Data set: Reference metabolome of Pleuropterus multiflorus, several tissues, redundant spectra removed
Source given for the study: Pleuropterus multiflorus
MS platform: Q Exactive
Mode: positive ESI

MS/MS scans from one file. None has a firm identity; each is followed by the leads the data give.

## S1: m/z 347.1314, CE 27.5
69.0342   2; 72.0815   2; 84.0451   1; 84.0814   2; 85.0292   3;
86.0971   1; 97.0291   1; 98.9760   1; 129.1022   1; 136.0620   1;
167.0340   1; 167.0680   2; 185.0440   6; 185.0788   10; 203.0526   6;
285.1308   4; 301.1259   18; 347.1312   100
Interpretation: Precursor loses CH2O2 to 301.1259, C6H10O5 to 185.0788, C6H12O6 to 167.0680. Low-mass fragments fit 136.0620 C5H6N5+, 97.0291 C5H5O2+, 86.0971 C5H12N+, 85.0292 C4H5O2+, 84.0814 C5H10N+, 84.0451 C4H6NO+, 72.0815 C4H10N+, 69.0342 C4H5O+. No confident formula. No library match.

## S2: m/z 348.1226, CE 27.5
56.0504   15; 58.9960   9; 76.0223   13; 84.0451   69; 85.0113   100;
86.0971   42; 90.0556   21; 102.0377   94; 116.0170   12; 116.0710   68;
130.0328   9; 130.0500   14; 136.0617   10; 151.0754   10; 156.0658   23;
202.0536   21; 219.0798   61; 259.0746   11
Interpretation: Likely formula C13H21N3O6S ([M+H]+, ion C13H22N3O6S+).
Annotated peaks: 56.0504 C3H6N+; 58.9960 C2H3S+; 76.0223 C2H6NS+; 84.0451 C4H6NO+; 85.0113 C4H5S+; 86.0971 C5H12N+; 90.0556 C3H8NO2+; 102.0377 C4H8NS+; 116.0170 C4H6NOS+; 116.0710 C5H10NO2+; 130.0328 C5H8NOS+; 130.0500 C5H8NO3+; 151.0754 C9H11O2+; 156.0658 C7H10NO3+; 202.0536 C8H12NO3S+; 219.0798 C8H15N2O3S+; 259.0746 C10H15N2O4S+ loss of C3H7NO2
Chance of each structure for C13H21N3O6S [M+H]+: NC(CCC(=O)NC(CS)C(=O)N1CCCC1C(=O)O)C(=O)O (in silico), p=8%; Glu-Cys-Pro, NC(CCC(=O)O)C(=O)NC(CS)C(=O)N1CCCC1C(=O)O, p=7%; Cys-Glu-Pro, NC(CS)C(=O)NC(CCC(=O)O)C(=O)N1CCCC1C(=O)O, p=4%; none of these, p=81%

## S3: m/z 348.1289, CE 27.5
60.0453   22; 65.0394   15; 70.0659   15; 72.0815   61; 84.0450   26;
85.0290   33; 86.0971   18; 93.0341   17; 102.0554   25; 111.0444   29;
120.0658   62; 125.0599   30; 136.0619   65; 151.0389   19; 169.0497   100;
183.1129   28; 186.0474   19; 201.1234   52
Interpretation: Tentative composition C14H22NO9+.
Annotated peaks: 65.0394 C5H5+; 85.0290 C4H5O2+; 93.0341 C6H5O+; 111.0444 C6H7O2+; 125.0599 C7H9O2+; 151.0389 C8H7O3+; 169.0497 C8H9O4+
